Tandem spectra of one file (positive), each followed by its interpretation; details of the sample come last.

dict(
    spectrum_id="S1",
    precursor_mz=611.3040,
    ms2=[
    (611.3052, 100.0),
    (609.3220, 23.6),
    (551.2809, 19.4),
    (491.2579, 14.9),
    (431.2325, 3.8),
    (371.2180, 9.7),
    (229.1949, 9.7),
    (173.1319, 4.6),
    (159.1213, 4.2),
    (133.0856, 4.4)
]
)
Neutral losses: C2H4O2 to 551.2809. Best ion formula, uncertain: C29H48NaO12+. This scan alone may not settle the call. Elutes at 6.1 min.

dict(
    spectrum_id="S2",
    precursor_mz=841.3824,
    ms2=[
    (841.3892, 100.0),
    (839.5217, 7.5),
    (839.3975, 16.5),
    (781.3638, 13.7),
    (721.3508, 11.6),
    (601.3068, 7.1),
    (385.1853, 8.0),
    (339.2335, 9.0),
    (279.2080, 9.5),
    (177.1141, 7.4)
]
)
Unassigned. Elutes at 6.1 min.

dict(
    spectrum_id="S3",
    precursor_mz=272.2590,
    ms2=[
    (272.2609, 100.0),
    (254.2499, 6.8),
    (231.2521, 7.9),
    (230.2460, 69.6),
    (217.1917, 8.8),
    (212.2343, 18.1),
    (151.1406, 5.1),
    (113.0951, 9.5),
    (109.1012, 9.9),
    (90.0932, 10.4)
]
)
Formula candidates: C16H34NO2+ (score 0.77, explains 34%). The first would be C16H33NO2 as [M+H]+. Elutes at 6.1 min.

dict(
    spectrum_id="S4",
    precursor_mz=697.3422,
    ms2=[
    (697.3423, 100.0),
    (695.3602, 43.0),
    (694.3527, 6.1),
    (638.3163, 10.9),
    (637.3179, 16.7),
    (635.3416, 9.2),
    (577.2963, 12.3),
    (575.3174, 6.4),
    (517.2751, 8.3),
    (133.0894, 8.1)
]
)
Neutral losses: C2H4O2 to 637.3179, C6H12O6 to 517.2751. Best ion formula, uncertain: C33H54NaO14+. This scan alone may not settle the call. Elutes at 6.1 min.

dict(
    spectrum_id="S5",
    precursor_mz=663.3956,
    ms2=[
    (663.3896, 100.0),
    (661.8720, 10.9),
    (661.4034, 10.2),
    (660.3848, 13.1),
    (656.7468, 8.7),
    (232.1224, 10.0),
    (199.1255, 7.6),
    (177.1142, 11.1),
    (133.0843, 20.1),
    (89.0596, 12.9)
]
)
Best ion formula, uncertain: C33H59O13+. This scan alone may not settle the call. Elutes at 6.1 min.

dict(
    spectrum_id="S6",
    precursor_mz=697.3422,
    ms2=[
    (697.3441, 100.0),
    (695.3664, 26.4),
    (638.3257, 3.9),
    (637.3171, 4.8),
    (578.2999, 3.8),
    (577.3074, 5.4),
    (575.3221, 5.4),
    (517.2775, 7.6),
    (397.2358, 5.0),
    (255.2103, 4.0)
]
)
Neutral losses: C2H4O2 to 637.3171, C6H12O6 to 517.2775. Best ion formula, uncertain: C33H54NaO14+. This scan alone may not settle the call. Elutes at 6.1 min.

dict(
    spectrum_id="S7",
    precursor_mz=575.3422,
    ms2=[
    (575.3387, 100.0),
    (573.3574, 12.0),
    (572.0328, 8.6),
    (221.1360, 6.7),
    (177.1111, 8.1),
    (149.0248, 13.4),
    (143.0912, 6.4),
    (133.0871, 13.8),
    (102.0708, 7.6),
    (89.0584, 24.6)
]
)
Not annotated. Elutes at 6.1 min.

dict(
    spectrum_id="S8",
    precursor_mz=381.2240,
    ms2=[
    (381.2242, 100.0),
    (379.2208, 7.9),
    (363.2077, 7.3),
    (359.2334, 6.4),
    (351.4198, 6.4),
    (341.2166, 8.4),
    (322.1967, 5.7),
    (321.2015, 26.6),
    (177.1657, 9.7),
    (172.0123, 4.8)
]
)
Neutral losses: C2H4O2 to 321.2015. Best ion formula, uncertain: C19H34NaO6+. This scan alone may not settle the call. Elutes at 6.1 min.

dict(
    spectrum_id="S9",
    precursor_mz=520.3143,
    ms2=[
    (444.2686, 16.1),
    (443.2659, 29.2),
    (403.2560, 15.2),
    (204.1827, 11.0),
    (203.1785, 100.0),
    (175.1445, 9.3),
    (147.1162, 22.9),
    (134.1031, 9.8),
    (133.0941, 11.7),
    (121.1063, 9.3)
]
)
Best ion formula, uncertain: C25H46NO10+. This scan alone may not settle the call. Elutes at 6.1 min.

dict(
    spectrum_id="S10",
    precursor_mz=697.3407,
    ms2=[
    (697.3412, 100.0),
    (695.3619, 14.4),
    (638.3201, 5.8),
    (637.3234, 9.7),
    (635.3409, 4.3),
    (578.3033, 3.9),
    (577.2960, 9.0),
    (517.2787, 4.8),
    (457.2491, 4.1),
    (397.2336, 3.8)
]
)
Neutral losses: C6H12O6 to 517.2787. Peaks explained: 637.3234 C33H49O12+, 517.2787 C27H42NaO8+. Best ion formula, uncertain: C33H54NaO14+. Elutes at 6.1 min.

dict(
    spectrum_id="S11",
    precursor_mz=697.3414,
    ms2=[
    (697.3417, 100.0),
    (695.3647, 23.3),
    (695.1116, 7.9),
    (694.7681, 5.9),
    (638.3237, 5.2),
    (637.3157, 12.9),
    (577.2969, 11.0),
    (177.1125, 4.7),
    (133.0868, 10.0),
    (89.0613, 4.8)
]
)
Best ion formula, uncertain: C33H54NaO14+. This scan alone may not settle the call. Elutes at 6.1 min.

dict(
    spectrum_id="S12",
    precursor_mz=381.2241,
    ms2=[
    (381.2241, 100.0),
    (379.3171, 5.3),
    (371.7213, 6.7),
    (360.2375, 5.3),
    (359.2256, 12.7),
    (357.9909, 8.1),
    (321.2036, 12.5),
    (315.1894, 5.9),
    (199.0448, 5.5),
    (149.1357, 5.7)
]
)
Neutral losses: C2H4O2 to 321.2036. Best ion formula, uncertain: C19H34NaO6+. This scan alone may not settle the call. Elutes at 6.1 min.

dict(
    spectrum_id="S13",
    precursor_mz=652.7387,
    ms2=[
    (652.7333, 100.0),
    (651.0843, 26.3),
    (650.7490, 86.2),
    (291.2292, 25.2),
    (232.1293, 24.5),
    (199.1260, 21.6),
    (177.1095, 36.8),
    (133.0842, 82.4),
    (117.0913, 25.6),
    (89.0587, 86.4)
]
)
Fragments with one fitting formula: 117.0913 C6H13O2+, 89.0587 C4H9O2+. Possible markers: 89.0587 (polyethylene glycol unit). Elutes at 6.2 min.

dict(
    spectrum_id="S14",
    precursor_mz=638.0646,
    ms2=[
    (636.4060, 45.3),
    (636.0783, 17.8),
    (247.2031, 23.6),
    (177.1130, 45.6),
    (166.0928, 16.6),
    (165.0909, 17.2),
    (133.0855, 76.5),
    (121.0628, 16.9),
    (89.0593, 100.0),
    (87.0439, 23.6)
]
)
Fragments with one fitting formula: 89.0593 C4H9O2+, 87.0439 C4H7O2+. Possible markers: 89.0593 (polyethylene glycol unit). Elutes at 6.2 min.

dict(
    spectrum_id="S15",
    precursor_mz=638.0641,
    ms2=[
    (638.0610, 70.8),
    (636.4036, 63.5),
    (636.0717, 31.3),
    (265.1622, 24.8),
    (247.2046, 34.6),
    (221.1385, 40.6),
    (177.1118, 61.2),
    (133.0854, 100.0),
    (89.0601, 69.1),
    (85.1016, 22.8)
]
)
Fragments with one fitting formula: 89.0601 C4H9O2+, 85.1016 C6H13+. Possible markers: 89.0601 (polyethylene glycol unit). Elutes at 6.2 min.

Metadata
Species: Homo sapiens
Instrument: maXis impact HD
Extract: 90% ethanol-water
Material: stool (fecal swab)
Method: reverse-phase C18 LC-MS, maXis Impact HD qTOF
Project: American Gut Phase 1 - Metabolomics
Tags: human, stool, fecal, metabolome
